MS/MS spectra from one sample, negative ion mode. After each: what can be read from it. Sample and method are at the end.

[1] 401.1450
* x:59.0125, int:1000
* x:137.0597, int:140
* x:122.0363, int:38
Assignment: Ion formula probably C18H25O10-. Collision energy 27.5.

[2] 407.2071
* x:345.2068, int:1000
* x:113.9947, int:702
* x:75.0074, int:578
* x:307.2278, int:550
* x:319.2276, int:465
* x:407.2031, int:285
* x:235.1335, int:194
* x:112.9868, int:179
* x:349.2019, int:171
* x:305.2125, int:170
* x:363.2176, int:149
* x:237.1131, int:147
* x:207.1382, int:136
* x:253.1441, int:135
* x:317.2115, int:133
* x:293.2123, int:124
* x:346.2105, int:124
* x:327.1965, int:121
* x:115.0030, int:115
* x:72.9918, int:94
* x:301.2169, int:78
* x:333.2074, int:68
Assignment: Ion C22H31O7-, likely [M-H]- of C22H32O7; structure open. Collision energy 27.5.

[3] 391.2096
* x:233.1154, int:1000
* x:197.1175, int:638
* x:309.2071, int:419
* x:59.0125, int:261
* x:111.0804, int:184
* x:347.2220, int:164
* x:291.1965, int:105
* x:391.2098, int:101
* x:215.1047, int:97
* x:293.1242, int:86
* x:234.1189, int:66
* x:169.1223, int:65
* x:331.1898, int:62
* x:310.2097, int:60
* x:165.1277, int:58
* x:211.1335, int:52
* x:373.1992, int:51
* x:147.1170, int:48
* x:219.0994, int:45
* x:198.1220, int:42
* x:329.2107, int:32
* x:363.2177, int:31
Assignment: Not annotated. Collision energy 27.5.

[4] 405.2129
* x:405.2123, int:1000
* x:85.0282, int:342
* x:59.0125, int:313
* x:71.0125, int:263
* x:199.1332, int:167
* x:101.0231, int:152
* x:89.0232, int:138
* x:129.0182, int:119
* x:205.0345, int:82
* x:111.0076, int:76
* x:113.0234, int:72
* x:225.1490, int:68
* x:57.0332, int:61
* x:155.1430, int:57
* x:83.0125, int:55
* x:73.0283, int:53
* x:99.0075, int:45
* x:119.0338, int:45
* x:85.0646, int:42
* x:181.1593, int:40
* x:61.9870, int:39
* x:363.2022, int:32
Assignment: Composition C19H33O9-; not identified further. Collision energy 27.5.

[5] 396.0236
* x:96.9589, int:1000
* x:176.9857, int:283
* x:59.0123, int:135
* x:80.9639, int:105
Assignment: Likely inorganic or metal-containing ion. Collision energy 27.5.

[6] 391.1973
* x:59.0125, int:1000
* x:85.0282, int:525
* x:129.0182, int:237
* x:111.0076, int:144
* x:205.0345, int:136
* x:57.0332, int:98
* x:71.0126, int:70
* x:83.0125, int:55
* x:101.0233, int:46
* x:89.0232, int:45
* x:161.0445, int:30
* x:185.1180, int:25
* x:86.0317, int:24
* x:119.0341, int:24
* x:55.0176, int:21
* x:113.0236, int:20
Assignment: Ion C18H31O9-, likely [M-H]- of C18H32O9; structure open. Collision energy 27.5.

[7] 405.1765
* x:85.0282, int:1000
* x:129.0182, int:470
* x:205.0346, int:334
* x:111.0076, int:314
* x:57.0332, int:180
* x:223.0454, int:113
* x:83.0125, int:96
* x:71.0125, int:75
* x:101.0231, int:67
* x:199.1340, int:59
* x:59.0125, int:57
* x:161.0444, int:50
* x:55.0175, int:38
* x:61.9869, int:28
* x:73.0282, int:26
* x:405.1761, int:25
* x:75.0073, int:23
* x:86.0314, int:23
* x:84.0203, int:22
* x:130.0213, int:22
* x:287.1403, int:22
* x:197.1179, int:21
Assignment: Ion C18H29O10-, likely [M-H]- of C18H30O10; structure open. Collision energy 27.5.

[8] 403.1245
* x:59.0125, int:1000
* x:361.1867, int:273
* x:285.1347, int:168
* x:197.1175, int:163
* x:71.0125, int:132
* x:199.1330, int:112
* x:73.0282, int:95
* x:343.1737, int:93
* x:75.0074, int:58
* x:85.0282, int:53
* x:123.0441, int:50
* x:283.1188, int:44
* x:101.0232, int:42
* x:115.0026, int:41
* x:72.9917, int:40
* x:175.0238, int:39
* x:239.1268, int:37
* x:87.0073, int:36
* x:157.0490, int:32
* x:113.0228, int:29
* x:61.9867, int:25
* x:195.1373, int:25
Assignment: Ion formula probably C17H23O11-. Collision energy 27.5.

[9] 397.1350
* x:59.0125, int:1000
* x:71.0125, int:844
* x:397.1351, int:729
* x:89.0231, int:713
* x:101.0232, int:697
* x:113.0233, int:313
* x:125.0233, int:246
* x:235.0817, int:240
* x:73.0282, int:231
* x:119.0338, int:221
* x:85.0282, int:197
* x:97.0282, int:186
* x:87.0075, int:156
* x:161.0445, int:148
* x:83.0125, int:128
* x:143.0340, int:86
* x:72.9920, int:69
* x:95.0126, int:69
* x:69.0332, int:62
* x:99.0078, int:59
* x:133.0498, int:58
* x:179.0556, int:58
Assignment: Formula candidates: C16H21N4O8-, score 0.11. Collision energy 27.5.

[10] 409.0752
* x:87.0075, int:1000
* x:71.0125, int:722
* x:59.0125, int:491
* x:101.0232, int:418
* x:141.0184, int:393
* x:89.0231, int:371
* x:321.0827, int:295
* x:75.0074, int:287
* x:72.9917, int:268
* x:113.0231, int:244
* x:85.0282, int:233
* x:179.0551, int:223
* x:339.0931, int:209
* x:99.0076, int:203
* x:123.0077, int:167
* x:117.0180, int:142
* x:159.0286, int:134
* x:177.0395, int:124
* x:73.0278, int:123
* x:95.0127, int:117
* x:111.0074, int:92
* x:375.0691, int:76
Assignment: Reads as magnesium adduct ion (MgC18H18O8Na-). Collision energy 27.5.

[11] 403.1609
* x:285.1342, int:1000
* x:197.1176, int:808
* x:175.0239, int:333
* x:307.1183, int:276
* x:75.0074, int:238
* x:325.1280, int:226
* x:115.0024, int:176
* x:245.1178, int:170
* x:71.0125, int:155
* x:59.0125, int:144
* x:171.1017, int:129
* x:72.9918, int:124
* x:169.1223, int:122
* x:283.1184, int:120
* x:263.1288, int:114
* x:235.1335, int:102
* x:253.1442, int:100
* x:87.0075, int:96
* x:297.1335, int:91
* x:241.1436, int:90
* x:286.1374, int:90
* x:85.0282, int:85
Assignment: Formula candidates: C20H24FN4O2S-, score 0.88. The first would be C20H25FN4O2S as [M-H]-. Assuming C20H24FN4O2S-: assigned ions: 307.1183 C17H20FO2S-, 283.1184 C15H20FO2S-, 263.1288 C16H20FS-, 175.0239 C7H8FO2S-, 115.0024 C5H4FS-. Collision energy 27.5.

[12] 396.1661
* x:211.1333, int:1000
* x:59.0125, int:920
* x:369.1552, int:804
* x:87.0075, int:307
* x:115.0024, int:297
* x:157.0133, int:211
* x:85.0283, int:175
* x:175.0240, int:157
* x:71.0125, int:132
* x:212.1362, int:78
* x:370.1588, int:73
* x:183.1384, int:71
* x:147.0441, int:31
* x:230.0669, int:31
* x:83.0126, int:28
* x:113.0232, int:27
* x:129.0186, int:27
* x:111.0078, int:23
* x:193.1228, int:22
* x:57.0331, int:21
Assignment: Ion formula probably C19H26NO8-. Collision energy 27.5.

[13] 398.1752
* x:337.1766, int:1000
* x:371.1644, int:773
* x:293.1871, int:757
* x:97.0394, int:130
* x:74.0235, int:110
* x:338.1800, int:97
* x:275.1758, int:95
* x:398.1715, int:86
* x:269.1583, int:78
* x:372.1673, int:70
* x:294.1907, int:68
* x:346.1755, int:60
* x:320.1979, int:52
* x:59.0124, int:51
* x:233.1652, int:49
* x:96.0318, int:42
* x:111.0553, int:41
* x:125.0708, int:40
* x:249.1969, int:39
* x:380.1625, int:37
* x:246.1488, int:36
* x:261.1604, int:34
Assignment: Mass differences fit HCN to 371.1644. Formula candidates: C18H28N3O5S-, score 0.78. The first would be C18H29N3O5S as [M-H]-. Assuming C18H28N3O5S-: main product ions: 371.1644 C17H27N2O5S-, 337.1766 C17H25N2O5-, 320.1979 C17H26N3O3-, 293.1871 C16H25N2O3-, 269.1583 C15H25O2S-. Collision energy 27.5.

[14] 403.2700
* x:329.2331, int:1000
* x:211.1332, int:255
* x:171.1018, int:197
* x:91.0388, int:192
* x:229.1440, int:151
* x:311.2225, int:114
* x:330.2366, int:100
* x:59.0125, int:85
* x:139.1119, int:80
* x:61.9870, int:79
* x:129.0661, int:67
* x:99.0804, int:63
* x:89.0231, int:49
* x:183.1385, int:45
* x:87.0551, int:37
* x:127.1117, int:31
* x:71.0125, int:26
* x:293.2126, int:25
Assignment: Formula candidates: C21H39O7-, score 0.33. Collision energy 27.5.

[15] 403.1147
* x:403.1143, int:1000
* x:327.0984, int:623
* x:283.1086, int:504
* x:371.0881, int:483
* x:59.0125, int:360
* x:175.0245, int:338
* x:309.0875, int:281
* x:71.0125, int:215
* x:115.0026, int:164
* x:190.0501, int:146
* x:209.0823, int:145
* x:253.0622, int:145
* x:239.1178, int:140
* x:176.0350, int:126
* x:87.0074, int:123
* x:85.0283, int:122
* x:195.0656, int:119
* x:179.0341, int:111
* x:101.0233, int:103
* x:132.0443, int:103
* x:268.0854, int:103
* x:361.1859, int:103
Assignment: Composition C19H19N2O8-; not identified further. Collision energy 27.5.

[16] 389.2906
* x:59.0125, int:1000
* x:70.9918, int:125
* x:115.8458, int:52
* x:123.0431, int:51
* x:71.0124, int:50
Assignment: Ion C21H41O6-, likely [M-H]- of C21H42O6; structure open. Collision energy 27.5.

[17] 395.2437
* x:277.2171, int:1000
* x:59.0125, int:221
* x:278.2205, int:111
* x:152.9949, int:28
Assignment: Ion formula probably C22H35O6-. Collision energy 27.5.
Peak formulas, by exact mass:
- 277.2171 = C18H29O2-

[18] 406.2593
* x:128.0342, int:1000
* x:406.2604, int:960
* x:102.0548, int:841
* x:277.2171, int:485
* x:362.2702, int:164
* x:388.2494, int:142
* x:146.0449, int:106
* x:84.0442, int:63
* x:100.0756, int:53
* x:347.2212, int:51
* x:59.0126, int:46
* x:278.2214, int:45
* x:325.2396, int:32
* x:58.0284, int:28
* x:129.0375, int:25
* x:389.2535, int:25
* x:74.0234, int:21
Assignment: Mass differences fit H2O to 388.2494, CO2 to 362.2702, C5H7NO3 to 277.2171. Collision energy 27.5.

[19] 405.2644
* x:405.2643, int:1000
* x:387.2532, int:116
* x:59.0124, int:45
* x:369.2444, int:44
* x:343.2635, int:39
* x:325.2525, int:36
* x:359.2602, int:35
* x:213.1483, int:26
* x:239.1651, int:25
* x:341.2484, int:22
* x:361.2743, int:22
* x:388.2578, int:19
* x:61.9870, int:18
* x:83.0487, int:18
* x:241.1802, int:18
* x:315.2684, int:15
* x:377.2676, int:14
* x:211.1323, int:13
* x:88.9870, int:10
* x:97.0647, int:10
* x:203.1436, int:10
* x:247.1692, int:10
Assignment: Composition C24H37O5-; not identified further. Collision energy 27.5.

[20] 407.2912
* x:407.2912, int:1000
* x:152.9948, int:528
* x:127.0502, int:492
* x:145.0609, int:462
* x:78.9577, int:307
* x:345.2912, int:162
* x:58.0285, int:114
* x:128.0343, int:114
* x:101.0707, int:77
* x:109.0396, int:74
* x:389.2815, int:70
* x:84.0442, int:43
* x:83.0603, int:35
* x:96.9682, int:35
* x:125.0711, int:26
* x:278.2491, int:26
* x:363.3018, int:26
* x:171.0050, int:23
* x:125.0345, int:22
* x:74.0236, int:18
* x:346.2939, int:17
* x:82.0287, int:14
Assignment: Ion formula probably C23H39N2O4-. Collision energy 27.5.

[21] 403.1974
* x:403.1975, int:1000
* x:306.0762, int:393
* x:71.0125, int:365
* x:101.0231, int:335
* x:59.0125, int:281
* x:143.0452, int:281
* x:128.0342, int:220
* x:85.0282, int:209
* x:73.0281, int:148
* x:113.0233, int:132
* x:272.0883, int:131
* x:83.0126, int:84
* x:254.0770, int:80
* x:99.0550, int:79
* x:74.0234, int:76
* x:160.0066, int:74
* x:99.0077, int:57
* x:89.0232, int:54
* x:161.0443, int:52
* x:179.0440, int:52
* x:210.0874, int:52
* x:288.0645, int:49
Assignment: Ion formula probably C19H31O9-. The call may need more than this one scan. Collision energy 27.5.

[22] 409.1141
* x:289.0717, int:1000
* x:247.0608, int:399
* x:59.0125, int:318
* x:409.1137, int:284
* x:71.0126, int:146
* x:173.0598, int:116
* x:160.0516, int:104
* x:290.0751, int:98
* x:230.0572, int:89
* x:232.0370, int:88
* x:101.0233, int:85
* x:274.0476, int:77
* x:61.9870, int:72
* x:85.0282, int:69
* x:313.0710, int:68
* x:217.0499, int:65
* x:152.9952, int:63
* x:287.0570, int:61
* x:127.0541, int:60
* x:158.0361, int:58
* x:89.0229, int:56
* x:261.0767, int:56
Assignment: Ion C19H21O10-, likely [M-H]- of C19H22O10; structure open. Collision energy 27.5.
Peak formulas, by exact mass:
- 409.1137 = C19H21O10- (precursor)
- 289.0717 = C15H13O6-
- 287.0570 = C15H11O6-
- 261.0767 = C14H13O5-
- 247.0608 = C13H11O5-

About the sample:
Source given for the study: Passiflora edulis
Instrument: Q Exactive
Data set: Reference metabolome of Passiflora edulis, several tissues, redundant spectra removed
